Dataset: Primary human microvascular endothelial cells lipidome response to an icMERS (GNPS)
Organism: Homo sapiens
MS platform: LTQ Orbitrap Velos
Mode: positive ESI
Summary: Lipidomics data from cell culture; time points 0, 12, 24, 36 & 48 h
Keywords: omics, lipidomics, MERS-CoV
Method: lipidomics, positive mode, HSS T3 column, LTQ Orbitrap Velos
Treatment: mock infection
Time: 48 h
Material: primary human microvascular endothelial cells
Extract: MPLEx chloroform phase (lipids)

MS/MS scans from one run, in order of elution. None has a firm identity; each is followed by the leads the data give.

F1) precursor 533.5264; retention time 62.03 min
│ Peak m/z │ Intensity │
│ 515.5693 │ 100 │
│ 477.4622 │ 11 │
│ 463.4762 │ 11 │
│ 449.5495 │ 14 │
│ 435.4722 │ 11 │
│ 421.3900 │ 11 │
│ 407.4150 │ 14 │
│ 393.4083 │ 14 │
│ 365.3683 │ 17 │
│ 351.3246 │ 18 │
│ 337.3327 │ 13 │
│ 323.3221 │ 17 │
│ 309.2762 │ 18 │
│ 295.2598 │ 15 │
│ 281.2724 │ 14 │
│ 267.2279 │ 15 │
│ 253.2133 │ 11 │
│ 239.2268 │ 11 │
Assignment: Ion formula probably C36H69O2+. Much of the strong signal is not assigned to this ion.

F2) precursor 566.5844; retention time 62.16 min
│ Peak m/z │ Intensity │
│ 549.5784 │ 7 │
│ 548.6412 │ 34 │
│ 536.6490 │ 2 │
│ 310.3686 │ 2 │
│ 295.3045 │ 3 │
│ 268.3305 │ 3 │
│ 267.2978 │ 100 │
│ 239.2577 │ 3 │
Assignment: Ion formula probably C37H76NO2+. A better scan would help confirm this.

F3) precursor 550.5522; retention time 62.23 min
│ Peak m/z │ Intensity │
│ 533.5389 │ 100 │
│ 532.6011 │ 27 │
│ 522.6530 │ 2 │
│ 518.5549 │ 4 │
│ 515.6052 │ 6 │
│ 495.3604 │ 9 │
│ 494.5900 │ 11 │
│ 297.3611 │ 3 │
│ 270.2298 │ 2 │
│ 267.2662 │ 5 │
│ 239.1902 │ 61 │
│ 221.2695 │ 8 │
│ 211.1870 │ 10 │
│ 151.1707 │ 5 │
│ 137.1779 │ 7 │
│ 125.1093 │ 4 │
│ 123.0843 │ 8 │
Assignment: Ion formula probably C36H72NO2+. A better scan would help confirm this.

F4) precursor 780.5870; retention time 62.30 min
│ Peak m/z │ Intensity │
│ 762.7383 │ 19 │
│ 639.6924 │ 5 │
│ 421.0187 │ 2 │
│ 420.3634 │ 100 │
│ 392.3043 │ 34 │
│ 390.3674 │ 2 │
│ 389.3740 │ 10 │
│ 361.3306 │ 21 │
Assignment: Ion formula probably C45H83NO7P+.

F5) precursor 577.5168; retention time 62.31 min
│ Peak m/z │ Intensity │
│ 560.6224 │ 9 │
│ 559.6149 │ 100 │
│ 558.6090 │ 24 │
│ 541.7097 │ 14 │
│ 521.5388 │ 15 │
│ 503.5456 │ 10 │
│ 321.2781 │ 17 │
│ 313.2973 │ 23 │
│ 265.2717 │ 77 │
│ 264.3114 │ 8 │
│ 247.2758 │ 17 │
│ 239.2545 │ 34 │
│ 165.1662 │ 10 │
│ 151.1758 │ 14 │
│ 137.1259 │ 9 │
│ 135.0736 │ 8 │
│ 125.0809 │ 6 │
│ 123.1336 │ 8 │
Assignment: Composition C37H69O4+; not identified further. A better scan would help confirm this.

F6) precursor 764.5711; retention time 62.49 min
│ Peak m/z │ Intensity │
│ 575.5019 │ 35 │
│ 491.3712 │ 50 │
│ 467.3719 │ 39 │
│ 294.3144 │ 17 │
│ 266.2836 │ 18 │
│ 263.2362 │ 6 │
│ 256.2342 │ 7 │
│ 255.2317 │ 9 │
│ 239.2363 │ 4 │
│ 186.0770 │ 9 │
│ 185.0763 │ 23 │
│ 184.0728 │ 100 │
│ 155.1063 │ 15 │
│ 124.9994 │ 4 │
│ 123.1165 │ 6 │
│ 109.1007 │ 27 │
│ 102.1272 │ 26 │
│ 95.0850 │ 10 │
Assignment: Fragments with one fitting formula: 155.1063 C9H15O2+, 123.1165 C9H15+, 109.1007 C8H13+, 102.1272 C6H16N+, 95.0850 C7H11+.

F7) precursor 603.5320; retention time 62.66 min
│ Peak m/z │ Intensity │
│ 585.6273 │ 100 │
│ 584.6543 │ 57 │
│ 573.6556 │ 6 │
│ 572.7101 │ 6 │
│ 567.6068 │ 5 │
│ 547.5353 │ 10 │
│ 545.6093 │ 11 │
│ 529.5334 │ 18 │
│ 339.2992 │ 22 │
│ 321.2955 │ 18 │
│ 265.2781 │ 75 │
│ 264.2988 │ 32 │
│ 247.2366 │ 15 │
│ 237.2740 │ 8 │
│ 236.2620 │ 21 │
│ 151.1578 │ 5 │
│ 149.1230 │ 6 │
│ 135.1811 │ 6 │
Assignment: Ion formula probably C39H71O4+.

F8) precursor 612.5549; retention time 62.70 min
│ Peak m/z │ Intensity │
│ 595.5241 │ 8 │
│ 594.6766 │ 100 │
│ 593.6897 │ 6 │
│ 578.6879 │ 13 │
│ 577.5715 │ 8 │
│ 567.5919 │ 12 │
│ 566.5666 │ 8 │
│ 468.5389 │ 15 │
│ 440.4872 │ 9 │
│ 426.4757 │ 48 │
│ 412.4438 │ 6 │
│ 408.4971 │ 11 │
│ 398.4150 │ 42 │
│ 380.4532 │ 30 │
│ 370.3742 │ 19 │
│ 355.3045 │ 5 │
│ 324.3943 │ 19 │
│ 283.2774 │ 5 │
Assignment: Ion formula probably C37H74NO5+. A better scan would help confirm this.

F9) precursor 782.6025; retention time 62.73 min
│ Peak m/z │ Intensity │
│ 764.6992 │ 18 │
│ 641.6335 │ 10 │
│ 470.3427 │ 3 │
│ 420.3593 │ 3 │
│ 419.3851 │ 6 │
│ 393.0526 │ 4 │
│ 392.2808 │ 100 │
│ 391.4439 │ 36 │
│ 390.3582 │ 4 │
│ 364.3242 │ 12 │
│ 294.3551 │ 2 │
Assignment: Ion formula probably C45H85NO7P+. A better scan would help confirm this.
Peak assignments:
419.3851: C28H51O2+

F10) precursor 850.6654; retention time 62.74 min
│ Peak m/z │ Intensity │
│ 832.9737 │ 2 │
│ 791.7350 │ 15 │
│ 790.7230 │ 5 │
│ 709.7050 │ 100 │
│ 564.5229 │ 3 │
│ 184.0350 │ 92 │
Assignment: Ion formula probably C50H93NO7P+. A better scan would help confirm this.

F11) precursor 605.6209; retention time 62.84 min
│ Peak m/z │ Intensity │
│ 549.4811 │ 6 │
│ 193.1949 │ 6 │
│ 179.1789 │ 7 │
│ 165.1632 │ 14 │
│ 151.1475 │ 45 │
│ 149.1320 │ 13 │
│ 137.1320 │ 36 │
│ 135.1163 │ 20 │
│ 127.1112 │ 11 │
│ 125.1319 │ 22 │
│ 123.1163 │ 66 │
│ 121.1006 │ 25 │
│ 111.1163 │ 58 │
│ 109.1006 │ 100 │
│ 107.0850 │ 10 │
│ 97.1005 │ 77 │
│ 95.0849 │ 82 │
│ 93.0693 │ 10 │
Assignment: Likely formula C41H80O2 ([M+H]+, ion C41H81O2+).
Peak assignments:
93.0693: C7H9+
95.0849: C7H11+
97.1005: C7H13+
107.0850: C8H11+
109.1006: C8H13+
111.1163: C8H15+
121.1006: C9H13+
123.1163: C9H15+
125.1319: C9H17+
127.1112: C8H15O+
135.1163: C10H15+
137.1320: C10H17+
149.1320: C11H17+
151.1475: C11H19+
165.1632: C12H21+
179.1789: C13H23+
193.1949: C14H25+

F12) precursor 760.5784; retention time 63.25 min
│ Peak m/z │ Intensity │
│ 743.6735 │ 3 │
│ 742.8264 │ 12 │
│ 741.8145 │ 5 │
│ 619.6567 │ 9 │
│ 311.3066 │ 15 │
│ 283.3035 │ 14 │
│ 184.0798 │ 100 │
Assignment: Ion formula probably C42H83NO8P+. A better scan would help confirm this.

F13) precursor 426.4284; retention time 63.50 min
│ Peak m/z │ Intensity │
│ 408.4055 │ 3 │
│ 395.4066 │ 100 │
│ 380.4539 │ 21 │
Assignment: Composition C27H56NO2+; not identified further. A better scan would help confirm this. Much of the strong signal is not assigned to this ion.

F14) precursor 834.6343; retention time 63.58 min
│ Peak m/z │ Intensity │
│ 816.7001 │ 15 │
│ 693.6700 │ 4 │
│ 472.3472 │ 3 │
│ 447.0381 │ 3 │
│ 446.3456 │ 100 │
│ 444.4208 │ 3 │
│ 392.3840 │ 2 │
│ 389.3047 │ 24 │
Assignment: Composition C49H89NO7P+; not identified further. A better scan would help confirm this.

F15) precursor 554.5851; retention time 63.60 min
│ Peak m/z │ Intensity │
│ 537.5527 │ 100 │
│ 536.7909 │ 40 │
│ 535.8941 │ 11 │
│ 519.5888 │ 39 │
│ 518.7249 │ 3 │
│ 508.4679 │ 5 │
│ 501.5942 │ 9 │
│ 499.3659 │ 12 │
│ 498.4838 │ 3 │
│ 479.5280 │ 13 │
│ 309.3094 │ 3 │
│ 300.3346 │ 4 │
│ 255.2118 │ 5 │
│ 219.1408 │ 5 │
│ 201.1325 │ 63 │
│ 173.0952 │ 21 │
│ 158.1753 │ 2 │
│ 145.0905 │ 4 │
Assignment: Ion formula probably C36H76NO2+. A better scan would help confirm this.
